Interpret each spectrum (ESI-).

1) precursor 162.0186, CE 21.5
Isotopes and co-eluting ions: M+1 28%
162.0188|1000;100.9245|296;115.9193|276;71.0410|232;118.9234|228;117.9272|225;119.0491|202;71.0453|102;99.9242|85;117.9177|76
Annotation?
Likely inorganic or metal-containing ion. (p = 0.80). Elutes at 6.1 min.

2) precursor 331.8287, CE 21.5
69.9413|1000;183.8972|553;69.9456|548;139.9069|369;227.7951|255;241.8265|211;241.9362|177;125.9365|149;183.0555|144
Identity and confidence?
Likely inorganic or metal-containing ion. (p = 0.65). Elutes at 6.2 min.

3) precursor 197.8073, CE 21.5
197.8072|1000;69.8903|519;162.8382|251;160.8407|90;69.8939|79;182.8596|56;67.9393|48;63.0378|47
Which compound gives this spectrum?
Likely inorganic or metal-containing ion. (p = 0.65). Elutes at 6.2 min.

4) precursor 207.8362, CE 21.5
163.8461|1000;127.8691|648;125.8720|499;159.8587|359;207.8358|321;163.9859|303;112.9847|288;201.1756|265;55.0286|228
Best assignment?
Likely inorganic or metal-containing ion. (p = 0.80). Elutes at 6.3 min.

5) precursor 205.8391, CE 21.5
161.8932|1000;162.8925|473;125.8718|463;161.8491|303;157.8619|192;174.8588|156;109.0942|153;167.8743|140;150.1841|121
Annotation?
Likely inorganic or metal-containing ion. (p = 0.80). Elutes at 6.3 min.

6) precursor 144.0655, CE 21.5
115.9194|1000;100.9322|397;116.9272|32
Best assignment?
Likely inorganic or metal-containing ion. (p = 0.80). Elutes at 6.3 min.

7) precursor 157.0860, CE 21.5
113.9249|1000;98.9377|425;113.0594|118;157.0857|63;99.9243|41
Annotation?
Likely inorganic or metal-containing ion. (p = 0.80) The spectrum may be mixed. Elutes at 6.4 min.

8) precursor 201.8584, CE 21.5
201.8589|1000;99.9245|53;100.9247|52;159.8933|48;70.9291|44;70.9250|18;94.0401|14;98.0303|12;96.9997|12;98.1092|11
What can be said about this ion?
Likely inorganic or metal-containing ion. (p = 0.65) The spectrum may be mixed. Elutes at 6.7 min.

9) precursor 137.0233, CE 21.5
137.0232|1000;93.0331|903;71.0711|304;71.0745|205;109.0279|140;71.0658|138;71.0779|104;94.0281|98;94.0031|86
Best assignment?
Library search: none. Formula: undetermined. Mass differences fit CO2 to 93.0331. The spectrum may be mixed. Elutes at 6.8 min.

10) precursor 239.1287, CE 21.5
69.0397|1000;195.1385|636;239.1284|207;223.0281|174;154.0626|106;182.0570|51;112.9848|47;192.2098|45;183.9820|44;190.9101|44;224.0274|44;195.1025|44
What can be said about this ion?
Tentative composition C13H19O4-. A better scan would help confirm this. Much of the strong signal is not assigned to this ion. Elutes at 6.9 min.

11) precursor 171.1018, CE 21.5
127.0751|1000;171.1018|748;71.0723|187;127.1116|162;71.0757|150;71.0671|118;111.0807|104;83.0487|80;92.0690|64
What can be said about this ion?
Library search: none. Formula: undetermined. The spectrum may be mixed. Elutes at 7.2 min.

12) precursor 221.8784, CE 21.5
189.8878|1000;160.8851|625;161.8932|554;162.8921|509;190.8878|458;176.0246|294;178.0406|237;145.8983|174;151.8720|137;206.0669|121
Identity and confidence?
Likely inorganic or metal-containing ion. (p = 0.80). Elutes at 7.4 min.

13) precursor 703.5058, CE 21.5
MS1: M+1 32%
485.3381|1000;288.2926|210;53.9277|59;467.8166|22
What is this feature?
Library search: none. Candidate ion formulas, none certain: C44H67N2O5- 0.19. Elutes at 7.5 min.

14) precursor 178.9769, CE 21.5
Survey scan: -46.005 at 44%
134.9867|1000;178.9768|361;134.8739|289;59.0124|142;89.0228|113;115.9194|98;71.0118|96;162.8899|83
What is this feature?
Likely inorganic or metal-containing ion. (p = 0.80). Elutes at 7.6 min.

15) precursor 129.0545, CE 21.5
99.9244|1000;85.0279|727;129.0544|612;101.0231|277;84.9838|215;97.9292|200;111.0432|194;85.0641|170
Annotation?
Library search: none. Formula: undetermined. The spectrum may be mixed. Elutes at 7.9 min.

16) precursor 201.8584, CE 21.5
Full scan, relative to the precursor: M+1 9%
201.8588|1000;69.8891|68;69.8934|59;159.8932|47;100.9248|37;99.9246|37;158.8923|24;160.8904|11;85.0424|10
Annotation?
Likely inorganic or metal-containing ion. (p = 0.80). Elutes at 8.0 min.

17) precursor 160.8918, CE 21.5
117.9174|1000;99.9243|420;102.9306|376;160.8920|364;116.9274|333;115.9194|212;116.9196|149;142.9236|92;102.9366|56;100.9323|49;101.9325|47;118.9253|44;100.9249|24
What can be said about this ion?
Likely inorganic or metal-containing ion. (p = 0.80) The spectrum may be mixed. Elutes at 8.2 min.

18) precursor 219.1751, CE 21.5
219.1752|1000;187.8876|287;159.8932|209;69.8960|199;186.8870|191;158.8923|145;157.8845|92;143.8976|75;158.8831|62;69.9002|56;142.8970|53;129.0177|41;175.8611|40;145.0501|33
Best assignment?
Likely inorganic or metal-containing ion. (p = 0.80) The spectrum may be mixed. Elutes at 8.2 min.

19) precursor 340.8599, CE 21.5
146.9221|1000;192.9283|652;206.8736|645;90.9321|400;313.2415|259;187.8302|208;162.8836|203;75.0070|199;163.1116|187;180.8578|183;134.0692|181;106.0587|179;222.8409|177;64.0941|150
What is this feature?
Likely inorganic or metal-containing ion. (p = 0.80). Elutes at 8.3 min.

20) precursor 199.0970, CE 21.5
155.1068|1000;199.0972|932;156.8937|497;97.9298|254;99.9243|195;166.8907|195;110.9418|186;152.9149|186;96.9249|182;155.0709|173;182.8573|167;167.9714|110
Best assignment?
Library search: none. Formula: undetermined. Mass differences fit CO2 to 155.1068. The spectrum may be mixed. Elutes at 8.3 min.

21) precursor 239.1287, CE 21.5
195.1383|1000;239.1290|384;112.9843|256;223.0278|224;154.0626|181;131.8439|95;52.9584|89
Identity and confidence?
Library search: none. Formula: undetermined. Mass differences fit CO2 to 195.1383. Elutes at 8.3 min.

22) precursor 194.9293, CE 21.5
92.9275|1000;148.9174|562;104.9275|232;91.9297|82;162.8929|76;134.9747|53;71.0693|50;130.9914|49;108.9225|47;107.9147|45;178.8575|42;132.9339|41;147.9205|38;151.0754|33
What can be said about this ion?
Likely inorganic or metal-containing ion. (p = 0.80) The spectrum may be mixed. Elutes at 8.4 min.

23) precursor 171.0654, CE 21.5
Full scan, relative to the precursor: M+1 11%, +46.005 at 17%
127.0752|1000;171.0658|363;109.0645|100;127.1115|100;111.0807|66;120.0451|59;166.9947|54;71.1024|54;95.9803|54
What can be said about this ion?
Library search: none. Formula: undetermined. Mass differences fit CO2 to 127.0752. Elutes at 8.5 min.

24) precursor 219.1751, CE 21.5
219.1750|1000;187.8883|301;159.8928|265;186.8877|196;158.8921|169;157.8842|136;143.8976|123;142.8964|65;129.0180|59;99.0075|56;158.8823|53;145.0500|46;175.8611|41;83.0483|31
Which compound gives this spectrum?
Likely inorganic or metal-containing ion. A better scan would help confirm this. (p = 0.78) The spectrum may be mixed. Elutes at 8.6 min.

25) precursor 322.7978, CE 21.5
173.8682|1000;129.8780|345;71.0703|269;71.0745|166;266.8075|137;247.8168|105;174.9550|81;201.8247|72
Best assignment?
Likely inorganic or metal-containing ion. (p = 0.80). Elutes at 8.8 min.

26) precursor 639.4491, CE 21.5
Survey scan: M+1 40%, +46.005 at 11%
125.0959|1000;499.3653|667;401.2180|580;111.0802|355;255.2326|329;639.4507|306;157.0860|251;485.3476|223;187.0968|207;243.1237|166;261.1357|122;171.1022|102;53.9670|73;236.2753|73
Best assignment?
Assigned ions: 499.3653 C28H51O7-, 401.2180 C20H33O8-, 255.2326 C16H31O2-. Composition C36H63O9-; not identified further. Likely class: Glycerolipids. (p = 0.99). Elutes at 8.9 min.

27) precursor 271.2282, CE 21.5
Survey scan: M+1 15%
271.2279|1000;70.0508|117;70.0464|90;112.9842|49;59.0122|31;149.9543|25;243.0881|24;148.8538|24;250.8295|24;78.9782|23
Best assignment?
Tentative composition C16H31O3-. A better scan would help confirm this. Elutes at 8.9 min.

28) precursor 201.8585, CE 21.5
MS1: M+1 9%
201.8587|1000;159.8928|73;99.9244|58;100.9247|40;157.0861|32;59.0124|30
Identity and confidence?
Likely inorganic or metal-containing ion. (p = 0.80). Elutes at 9.1 min.

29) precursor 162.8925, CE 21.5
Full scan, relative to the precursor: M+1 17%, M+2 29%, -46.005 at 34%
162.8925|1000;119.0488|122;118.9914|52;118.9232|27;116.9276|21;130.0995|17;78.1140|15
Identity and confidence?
Likely inorganic or metal-containing ion. A better scan would help confirm this. (p = 0.78). Elutes at 9.2 min.

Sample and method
Organism or sample type: Solanum lycopersicum
Instrument: Thermo Q Exactive Plus Orbitrap
Study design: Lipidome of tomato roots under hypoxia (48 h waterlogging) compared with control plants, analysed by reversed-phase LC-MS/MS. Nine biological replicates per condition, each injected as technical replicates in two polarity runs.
Material: roots
Extract: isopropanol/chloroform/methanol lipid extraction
Strain: Moneymaker
Method: C30 reversed phase, negative mode
Treatment: control (no waterlogging)
Dataset: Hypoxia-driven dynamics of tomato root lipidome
